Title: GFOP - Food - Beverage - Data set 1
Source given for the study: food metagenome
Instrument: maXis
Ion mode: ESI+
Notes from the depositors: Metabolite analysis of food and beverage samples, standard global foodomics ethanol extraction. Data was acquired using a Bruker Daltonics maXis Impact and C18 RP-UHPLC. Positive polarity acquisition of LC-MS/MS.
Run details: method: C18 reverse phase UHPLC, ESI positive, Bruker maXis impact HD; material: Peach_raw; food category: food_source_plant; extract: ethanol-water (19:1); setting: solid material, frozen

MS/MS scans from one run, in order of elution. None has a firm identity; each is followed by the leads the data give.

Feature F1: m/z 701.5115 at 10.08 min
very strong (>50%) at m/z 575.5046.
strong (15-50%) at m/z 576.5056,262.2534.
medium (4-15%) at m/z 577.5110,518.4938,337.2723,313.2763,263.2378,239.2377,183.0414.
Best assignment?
[M+H]+ of C39H73O8P; a weak lead is 1-palmitoyl-2-linoleoyl-glycero-3-phosphoethanol, CCCCCC=CCC=CCCCCCCCC(=O)OC(COC(=O)CCCCCCCCCCCCCCC)COP(=O)(O)OCC or something close to it. Class: Glycerophospholipids. Confidence 0.54.
Possible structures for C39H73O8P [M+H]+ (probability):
- 1-palmitoyl-2-linoleoyl-glycero-3-phosphoethanol, CCCCCC=CCC=CCCCCCCCC(=O)OC(COC(=O)CCCCCCCCCCCCCCC)COP(=O)(O)OCC: 0.54
- CCCCCC=CCC=CCCCCCCCC(=O)OCC(COP(=O)(O)OCC)OC(=O)CCCCCCCCCCCCCCC: 0.13
- CCCCCC=CCC=CCCCCCCCC(=O)OC(COC(=O)C(C)CCCCCCCCCCCCC)COP(=O)(O)OCC: 0.03
- none of these: 0.30
Annotated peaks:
- 183.0414 C5H12O5P+
- 239.2377 C16H31O+
- 263.2378 C18H31O+
- 337.2723 C21H37O3+
- 575.5046 C37H67O4+

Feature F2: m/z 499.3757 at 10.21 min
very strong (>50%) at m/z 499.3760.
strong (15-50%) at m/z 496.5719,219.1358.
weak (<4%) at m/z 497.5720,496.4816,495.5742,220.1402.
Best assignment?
Likely formula C30H52O4 ([M+Na]+, ion C30H52NaO4+).

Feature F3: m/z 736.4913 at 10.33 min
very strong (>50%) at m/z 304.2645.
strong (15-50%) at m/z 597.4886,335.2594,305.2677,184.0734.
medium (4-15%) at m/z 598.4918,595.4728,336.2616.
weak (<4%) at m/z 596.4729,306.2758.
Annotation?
Tentative composition C41H71NO8P+. Confidence 0.65.
Annotated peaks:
- 184.0734 C5H15NO4P+
- 304.2645 C20H34NO+
- 335.2594 C21H35O3+
- 595.4728 C39H63O4+
- 597.4886 C39H65O4+

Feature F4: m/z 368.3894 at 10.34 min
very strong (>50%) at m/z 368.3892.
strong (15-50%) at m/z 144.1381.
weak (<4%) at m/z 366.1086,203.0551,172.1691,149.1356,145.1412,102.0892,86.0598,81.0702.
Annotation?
The ion is C24H50NO+. Confidence 1.00.
Possible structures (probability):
- cethexonium, CCCCCCCCCCCCCCCC[N+](C)(C)C1CCCCC1O as [M]+: 0.30
- N-hexadecyloctanamide, CCCCCCCCCCCCCCCCNC(=O)CCCCCCC as [M+H]+: 0.08
- none of these: 0.62
Annotated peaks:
- 144.1381 C8H18NO+
- 368.3892 precursor

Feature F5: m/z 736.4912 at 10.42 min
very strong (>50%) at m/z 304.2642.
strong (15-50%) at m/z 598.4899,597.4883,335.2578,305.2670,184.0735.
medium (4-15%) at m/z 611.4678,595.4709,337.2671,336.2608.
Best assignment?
Tentative composition C41H71NO8P+. Confidence 0.65.
Annotated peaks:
- 184.0735 C5H15NO4P+
- 304.2642 C20H34NO+
- 335.2578 C21H35O3+
- 595.4709 C39H63O4+
- 597.4883 C39H65O4+
- 611.4678 C39H63O5+

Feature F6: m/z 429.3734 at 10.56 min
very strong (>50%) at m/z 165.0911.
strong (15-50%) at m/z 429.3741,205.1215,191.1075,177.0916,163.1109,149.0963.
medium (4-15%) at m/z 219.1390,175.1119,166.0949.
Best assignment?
Likely formula C29H48O2 ([M+H]+, ion C29H49O2+). Class: Prenol lipids. Confidence 0.72.
Possible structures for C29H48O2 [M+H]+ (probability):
- C=C(C)CCCC(C)CCCC(C)CCCC1(C)CCc2c(C)c(O)c(C)c(C)c2O1: 0.30
- C=C(C)C(CCC(C)CCCC(C)C)CCC1(C)CCc2c(C)c(O)c(C)c(C)c2O1: 0.03
- none of these: 0.67
Annotated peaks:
- 149.0963 C10H13O+
- 163.1109 C11H15O+
- 165.0911 C10H13O2+
- 175.1119 C12H15O+
- 177.0916 C11H13O2+
- 191.1075 C12H15O2+
- 205.1215 C13H17O2+
- 429.3741 precursor

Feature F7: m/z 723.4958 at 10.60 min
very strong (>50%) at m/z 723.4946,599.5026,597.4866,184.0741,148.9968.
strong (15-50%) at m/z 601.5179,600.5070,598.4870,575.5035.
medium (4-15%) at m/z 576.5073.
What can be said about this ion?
Unknown.

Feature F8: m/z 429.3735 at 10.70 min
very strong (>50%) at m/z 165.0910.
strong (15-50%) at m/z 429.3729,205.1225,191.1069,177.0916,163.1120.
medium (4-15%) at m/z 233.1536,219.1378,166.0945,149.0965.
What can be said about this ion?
Likely formula C29H48O2 ([M+H]+, ion C29H49O2+). Class: Prenol lipids. Confidence 0.73.
Possible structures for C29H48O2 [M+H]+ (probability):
- C=C(C)CCCC(C)CCCC(C)CCCC1(C)CCc2c(C)c(O)c(C)c(C)c2O1: 0.30
- C=C(C)C(CCC(C)CCCC(C)C)CCC1(C)CCc2c(C)c(O)c(C)c(C)c2O1: 0.03
- none of these: 0.67
Annotated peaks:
- 149.0965 C10H13O+
- 163.1120 C11H15O+
- 165.0910 C10H13O2+
- 177.0916 C11H13O2+
- 191.1069 C12H15O2+
- 205.1225 C13H17O2+
- 219.1378 C14H19O2+
- 233.1536 C15H21O2+
- 429.3729 precursor

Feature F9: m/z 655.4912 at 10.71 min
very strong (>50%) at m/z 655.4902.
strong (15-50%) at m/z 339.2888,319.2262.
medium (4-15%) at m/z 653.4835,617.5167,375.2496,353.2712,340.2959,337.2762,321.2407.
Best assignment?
Tentative composition C39H68NaO6+.
Annotated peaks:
- 319.2262 C20H31O3+
- 321.2407 C18H34NaO3+
- 339.2888 C21H39O3+
- 375.2496 C21H36NaO4+

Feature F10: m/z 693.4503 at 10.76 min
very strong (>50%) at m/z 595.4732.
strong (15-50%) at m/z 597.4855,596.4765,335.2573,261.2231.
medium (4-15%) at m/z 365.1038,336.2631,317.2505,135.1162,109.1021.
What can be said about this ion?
Tentative composition C37H67NaO8P+. This ion alone may not settle the call.

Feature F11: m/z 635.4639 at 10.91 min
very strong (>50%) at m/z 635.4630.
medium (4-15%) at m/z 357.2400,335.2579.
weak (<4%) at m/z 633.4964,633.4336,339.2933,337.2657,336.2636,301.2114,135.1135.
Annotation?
Tentative composition C39H64NaO5+.
Annotated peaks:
- 335.2579 C21H35O3+
- 357.2400 C21H34NaO3+
- 635.4630 precursor

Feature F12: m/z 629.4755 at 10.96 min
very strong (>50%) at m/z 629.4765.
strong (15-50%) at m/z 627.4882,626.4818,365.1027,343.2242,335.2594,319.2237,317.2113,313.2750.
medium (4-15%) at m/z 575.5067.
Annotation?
Tentative composition C37H66NaO6+.
Annotated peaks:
- 313.2750 C19H37O3+
- 317.2113 C20H29O3+
- 319.2237 C18H32NaO3+
- 335.2594 C21H35O3+
- 343.2242 C20H32NaO3+
- 629.4765 precursor

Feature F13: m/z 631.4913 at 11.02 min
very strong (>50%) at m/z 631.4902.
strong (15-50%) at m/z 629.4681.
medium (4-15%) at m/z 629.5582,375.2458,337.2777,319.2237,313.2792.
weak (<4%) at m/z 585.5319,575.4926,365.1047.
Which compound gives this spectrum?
Tentative composition C37H68NaO6+. A better scan would help confirm this.

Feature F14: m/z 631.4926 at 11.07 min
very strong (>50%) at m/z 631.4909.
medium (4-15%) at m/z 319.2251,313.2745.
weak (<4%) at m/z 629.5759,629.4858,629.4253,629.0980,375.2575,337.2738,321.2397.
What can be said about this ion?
Tentative composition C37H68NaO6+.
Annotated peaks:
- 313.2745 C19H37O3+
- 321.2397 C18H34NaO3+
- 337.2738 C21H37O3+
- 631.4909 precursor

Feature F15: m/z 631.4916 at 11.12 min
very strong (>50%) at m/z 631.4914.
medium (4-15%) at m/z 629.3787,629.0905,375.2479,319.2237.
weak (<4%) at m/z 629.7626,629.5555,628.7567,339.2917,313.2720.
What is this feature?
The ion is C37H68NaO6+.

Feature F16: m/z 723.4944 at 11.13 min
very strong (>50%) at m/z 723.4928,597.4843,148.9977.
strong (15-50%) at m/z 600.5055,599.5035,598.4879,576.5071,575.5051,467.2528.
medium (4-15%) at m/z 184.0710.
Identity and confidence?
[M+Na]+ of C39H73O8P; probably 1-palmitoyl-2-linoleoyl-glycero-3-phosphoethanol, CCCCCC=CCC=CCCCCCCCC(=O)OC(COC(=O)CCCCCCCCCCCCCCC)COP(=O)(O)OCC or a near isomer. A better scan would help confirm this. Confidence 0.70.
Possible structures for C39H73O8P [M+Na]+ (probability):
- 1-palmitoyl-2-linoleoyl-glycero-3-phosphoethanol, CCCCCC=CCC=CCCCCCCCC(=O)OC(COC(=O)CCCCCCCCCCCCCCC)COP(=O)(O)OCC: 0.09
- CCCCC=CCC=CCCCCCCCC(=O)OC(COC(=O)CCCCCCCCCCCCCCCC)COP(=O)(O)OCC: 0.07
- CCCCCC=CCC=CCCCCCCCC(=O)OC(COC(=O)C(C)CCCCCCCCCCCCC)COP(=O)(O)OCC: 0.06
- CCCC=CCC=CCCCCCCCC(=O)OC(COC(=O)CCCCCCCCCCCCCCCCC)COP(=O)(O)OCC: 0.05
- CCCCCC=CCC=CCCCCCCCCCC(=O)OC(COC(=O)CCCCCCCCCCCCC)COP(=O)(O)OCC: 0.04
- none of these: 0.69
Annotated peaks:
- 148.9977 C2H7NaO4P+
- 467.2528 C23H41NaO6P+
- 575.5051 C37H67O4+
- 599.5035 C37H68NaO4+
- 723.4928 precursor

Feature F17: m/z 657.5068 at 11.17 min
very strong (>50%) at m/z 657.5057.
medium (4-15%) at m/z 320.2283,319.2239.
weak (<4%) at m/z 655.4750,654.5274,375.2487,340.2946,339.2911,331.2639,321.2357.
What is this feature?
Likely formula C39H70O6 ([M+Na]+, ion C39H70NaO6+). A better scan would help confirm this. Confidence 0.84.
Annotated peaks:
- 319.2239 C18H32NaO3+
- 331.2639 C22H35O2+
- 375.2487 C21H36NaO4+
- 657.5057 precursor

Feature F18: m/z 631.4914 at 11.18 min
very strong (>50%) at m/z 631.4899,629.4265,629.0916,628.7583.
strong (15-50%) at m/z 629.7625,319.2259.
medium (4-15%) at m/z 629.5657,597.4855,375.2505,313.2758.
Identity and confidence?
Tentative composition C37H68NaO6+. Some main peaks are unassigned, so the spectrum may be mixed.

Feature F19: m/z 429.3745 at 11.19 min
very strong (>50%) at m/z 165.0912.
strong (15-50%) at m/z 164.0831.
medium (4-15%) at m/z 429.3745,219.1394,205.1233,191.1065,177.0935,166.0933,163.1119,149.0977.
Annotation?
Likely formula C29H48O2 ([M+H]+, ion C29H49O2+). Class: Prenol lipids. A better scan would help confirm this. Confidence 0.79.
Possible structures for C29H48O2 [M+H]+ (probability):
- Cc1c(C)c2c(c(C)c1O)CCC(C)(C=CCC(C)CCCC(C)CCCC(C)C)O2: 0.17
- Cc1c(C)c2c(c(C)c1O)CCC(C)(CCCC(C)CCCC(C)CCC1CC1C)O2: 0.05
- C=C(C)C(CCC(C)CCCC(C)C)CCC1(C)CCc2c(C)c(O)c(C)c(C)c2O1: 0.04
- CCCCCCCCCCCCCC=CCC1(C)CCc2c(C)c(O)c(C)c(C)c2O1: 0.03
- none of these: 0.71
Annotated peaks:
- 163.1119 C11H15O+
- 164.0831 C10H12O2+•
- 165.0912 C10H13O2+
- 191.1065 C12H15O2+
- 429.3745 precursor

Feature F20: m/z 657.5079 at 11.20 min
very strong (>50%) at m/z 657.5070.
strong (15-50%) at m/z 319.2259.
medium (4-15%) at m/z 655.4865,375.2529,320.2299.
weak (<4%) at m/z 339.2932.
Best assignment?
Tentative composition C39H70NaO6+.
Annotated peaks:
- 375.2529 C23H35O4+
- 657.5070 precursor

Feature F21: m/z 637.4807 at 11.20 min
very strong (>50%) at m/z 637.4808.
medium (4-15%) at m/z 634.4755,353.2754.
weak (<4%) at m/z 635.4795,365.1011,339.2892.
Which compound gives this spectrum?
Tentative composition C39H66NaO5+. A better scan would help confirm this.

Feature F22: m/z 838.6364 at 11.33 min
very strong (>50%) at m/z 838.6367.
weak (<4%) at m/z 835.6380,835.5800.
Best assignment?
Tentative composition C46H89NNaO10+. A better scan would help confirm this.

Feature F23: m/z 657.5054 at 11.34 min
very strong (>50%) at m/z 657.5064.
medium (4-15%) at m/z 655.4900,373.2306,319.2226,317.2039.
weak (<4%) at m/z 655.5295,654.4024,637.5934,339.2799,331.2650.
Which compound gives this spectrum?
The ion is C39H70NaO6+. A better scan would help confirm this.

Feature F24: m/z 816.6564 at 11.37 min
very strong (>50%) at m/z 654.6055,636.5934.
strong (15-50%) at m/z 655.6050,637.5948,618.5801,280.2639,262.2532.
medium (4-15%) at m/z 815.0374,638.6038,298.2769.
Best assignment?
A weak lead: HexCer 40:1;O4, C46H89NO10, [M+H]+. Confidence 0.66.
Annotated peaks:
- 262.2532 C18H32N+
- 280.2639 C18H34NO+
- 618.5801 C40H76NO3+
- 636.5934 C40H78NO4+
- 654.6055 C40H80NO5+
- 655.6050 C44H79O3+

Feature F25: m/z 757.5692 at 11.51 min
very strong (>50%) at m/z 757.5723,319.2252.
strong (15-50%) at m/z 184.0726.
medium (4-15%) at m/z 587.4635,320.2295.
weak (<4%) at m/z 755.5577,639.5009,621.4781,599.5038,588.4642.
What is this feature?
Ranked ion formulas (unconfirmed): C40H77N4O9+, score 0.10.

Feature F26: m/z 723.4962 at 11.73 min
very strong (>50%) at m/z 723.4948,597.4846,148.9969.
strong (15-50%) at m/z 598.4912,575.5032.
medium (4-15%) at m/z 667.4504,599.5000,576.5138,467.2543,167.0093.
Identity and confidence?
[M+Na]+ of C39H73O8P; a weak lead is CCCCCC=CCC=CCCCCCCCC(=O)OCC(COP(=O)(O)OCC)OC(=O)CCCCCCCCCCCCCCC or something close to it. Class: Glycerophospholipids. Confidence 0.53.
Possible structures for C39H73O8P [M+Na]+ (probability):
- 1-palmitoyl-2-linoleoyl-glycero-3-phosphoethanol, CCCCCC=CCC=CCCCCCCCC(=O)OC(COC(=O)CCCCCCCCCCCCCCC)COP(=O)(O)OCC: 0.30
- CCCCCC=CCC=CCCCCCCCC(=O)OCC(COP(=O)(O)OCC)OC(=O)CCCCCCCCCCCCCCC: 0.20
- CCCCCC=CCC=CCCCCCCCC(=O)OC(COC(=O)C(C)CCCCCCCCCCCCC)COP(=O)(O)OCC: 0.04
- none of these: 0.46
Annotated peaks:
- 148.9969 C2H7NaO4P+
- 467.2543 C23H41NaO6P+
- 598.4912 C37H67NaO4+•
- 599.5000 C37H68NaO4+
- 723.4948 precursor

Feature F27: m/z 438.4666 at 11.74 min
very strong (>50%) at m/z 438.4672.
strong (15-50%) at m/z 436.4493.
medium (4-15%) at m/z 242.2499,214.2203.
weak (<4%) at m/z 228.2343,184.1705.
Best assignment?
Tentative composition C29H60NO+. A better scan would help confirm this.

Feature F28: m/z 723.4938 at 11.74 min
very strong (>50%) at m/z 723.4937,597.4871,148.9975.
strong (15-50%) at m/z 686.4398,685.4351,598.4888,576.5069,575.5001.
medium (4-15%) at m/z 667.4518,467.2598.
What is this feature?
[M+Na]+ of C39H73O8P; a weak lead is 1-palmitoyl-2-linoleoyl-glycero-3-phosphoethanol, CCCCCC=CCC=CCCCCCCCC(=O)OC(COC(=O)CCCCCCCCCCCCCCC)COP(=O)(O)OCC or something close to it. Class: Glycerophospholipids. Confidence 0.52.
Possible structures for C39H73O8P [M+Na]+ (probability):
- 1-palmitoyl-2-linoleoyl-glycero-3-phosphoethanol, CCCCCC=CCC=CCCCCCCCC(=O)OC(COC(=O)CCCCCCCCCCCCCCC)COP(=O)(O)OCC: 0.52
- CCCCCC=CCC=CCCCCCCCC(=O)OCC(COP(=O)(O)OCC)OC(=O)CCCCCCCCCCCCCCC: 0.06
- none of these: 0.42
Annotated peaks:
- 148.9975 C2H7NaO4P+
- 575.5001 C35H68NaO4+
- 723.4937 precursor

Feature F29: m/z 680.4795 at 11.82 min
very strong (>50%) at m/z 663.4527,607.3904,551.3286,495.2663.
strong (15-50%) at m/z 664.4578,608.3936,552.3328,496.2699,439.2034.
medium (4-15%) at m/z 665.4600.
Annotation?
[M+NH4]+ of C42H63O4P, probably Tris(2,4-di-tert-butylphenyl)phosphate, CC(C)(C)c1ccc(OP(=O)(Oc2ccc(C(C)(C)C)cc2C(C)(C)C)Oc2ccc(C(C)(C)C)cc2C(C)(C)C)c(C(C)(C)C)c1. Class: Organic phosphoric acids and derivatives. Confidence 0.80.
Possible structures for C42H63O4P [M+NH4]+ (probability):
- Tris(2,4-di-tert-butylphenyl)phosphate, CC(C)(C)c1ccc(OP(=O)(Oc2ccc(C(C)(C)C)cc2C(C)(C)C)Oc2ccc(C(C)(C)C)cc2C(C)(C)C)c(C(C)(C)C)c1: 0.80
- none of these: 0.20
Annotated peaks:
- 439.2034 C26H32O4P+
- 495.2663 C30H40O4P+
- 551.3286 C34H48O4P+
- 607.3904 C38H56O4P+ (C4H11N lost)
- 663.4527 C42H64O4P+ (NH3 lost)

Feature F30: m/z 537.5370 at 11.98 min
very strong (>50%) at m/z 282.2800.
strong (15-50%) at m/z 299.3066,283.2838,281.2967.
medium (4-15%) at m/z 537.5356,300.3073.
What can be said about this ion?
[M+H]+ of C34H68N2O2; a weak lead is N-[2-(hexadecanoylamino)ethyl]hexadecanamide, CCCCCCCCCCCCCCCC(=O)NCCNC(=O)CCCCCCCCCCCCCCC or something close to it. Class: Fatty Acyls. Confidence 0.68.
Possible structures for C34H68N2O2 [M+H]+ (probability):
- N-[2-(hexadecanoylamino)ethyl]hexadecanamide, CCCCCCCCCCCCCCCC(=O)NCCNC(=O)CCCCCCCCCCCCCCC: 0.68
- none of these: 0.32
Annotated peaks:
- 282.2800 C18H36NO+
- 299.3066 C18H39N2O+
- 537.5356 precursor

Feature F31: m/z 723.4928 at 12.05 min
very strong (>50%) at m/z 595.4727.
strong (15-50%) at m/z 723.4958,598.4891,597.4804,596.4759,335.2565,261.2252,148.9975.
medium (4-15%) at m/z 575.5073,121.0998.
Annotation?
Tentative composition C39H73NaO8P+. This ion alone may not settle the call.

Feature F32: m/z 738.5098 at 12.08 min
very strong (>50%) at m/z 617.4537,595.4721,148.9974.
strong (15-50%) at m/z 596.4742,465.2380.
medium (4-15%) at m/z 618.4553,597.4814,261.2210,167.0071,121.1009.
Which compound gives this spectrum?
Tentative composition C41H73NO8P+. Confidence 0.84.
Annotated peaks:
- 121.1009 C9H13+
- 261.2210 C18H29O+
- 465.2380 C25H38O6P+
- 617.4537 C34H66O7P+

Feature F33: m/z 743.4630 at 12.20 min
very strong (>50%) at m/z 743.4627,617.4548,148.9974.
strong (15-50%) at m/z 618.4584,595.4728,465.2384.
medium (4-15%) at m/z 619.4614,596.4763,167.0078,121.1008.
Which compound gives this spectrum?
[M+Na]+ of C41H69O8P; a weak lead is CCC=CCC=CCC=CCCCCCCCC(=O)OCC(COP(=O)(O)OCC)OC(=O)CCCCCCCC=CCC=CCC=CCC or something close to it. Class: Glycerophospholipids. Confidence 0.52.
Possible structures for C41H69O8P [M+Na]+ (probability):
- CCC=CCC=CCC=CCCCCCCCC(=O)OCC(COP(=O)(O)OCC)OC(=O)CCCCCCCC=CCC=CCC=CCC: 0.52
- CCC=CCC=CCC=CCCCCCCCCCC(=O)OC(COC(=O)CCCCCC=CCC=CCC=CCC)COP(=O)(O)OCC: 0.11
- none of these: 0.37
Annotated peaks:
- 121.1008 C9H13+
- 148.9974 C2H7NaO4P+
- 167.0078 C2H9NaO5P+
- 595.4728 C39H63O4+
- 596.4763 C37H65NaO4+•
- 743.4627 precursor

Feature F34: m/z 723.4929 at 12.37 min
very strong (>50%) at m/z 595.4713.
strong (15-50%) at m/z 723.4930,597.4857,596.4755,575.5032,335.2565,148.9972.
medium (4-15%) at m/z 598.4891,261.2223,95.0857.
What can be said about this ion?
Tentative composition C39H73NaO8P+. Confidence 0.56.
Possible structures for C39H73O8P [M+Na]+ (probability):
- 1-palmitoyl-2-linoleoyl-glycero-3-phosphoethanol, CCCCCC=CCC=CCCCCCCCC(=O)OC(COC(=O)CCCCCCCCCCCCCCC)COP(=O)(O)OCC: 0.27
- CCCCCC=CCC=CCCCCCCCC(=O)OCC(COP(=O)(O)OCC)OC(=O)CCCCCCCCCCCCCCC: 0.08
- CCCCCC=CCC=CCCCCCCCC(=O)OC(COC(=O)C(C)CCCCCCCCCCCCC)COP(=O)(O)OCC: 0.04
- CCCCCC=CCC=CCCCCCCCCCC(=O)OC(COC(=O)CCCCCCCCCCCCC)COP(=O)(O)OCC: 0.03
- none of these: 0.58
Annotated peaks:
- 95.0857 C7H11+
- 148.9972 C2H7NaO4P+
- 261.2223 C18H29O+
- 723.4930 precursor
